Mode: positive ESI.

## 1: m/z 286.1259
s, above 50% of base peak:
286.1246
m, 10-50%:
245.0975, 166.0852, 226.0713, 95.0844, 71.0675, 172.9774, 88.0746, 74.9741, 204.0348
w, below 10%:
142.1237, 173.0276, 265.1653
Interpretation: Ion formula probably C11H21NNaO6+. This ion alone may not settle the call. RT = 134 s

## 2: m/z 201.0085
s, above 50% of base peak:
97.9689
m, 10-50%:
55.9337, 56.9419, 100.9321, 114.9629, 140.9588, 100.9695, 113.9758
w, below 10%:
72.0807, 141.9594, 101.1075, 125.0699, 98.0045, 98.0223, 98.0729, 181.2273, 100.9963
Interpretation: Likely inorganic or metal-containing ion. (p = 0.80). RT = 142 s

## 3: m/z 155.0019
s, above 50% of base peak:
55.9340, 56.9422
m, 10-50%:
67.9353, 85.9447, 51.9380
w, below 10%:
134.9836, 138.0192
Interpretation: Likely inorganic or metal-containing ion. (p = 0.65). RT = 142 s

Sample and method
Source: Aspergillus section Flavi
Mass spectrometer: Agilent Quadrupole Time-of-Flight LC/MS
Sample: time: 7 days; extract: isopropanol:ethyl acetate (1:3) with 1% formic acid; material: agar culture plugs; medium: Czapek yeast agar (CYA)
Project: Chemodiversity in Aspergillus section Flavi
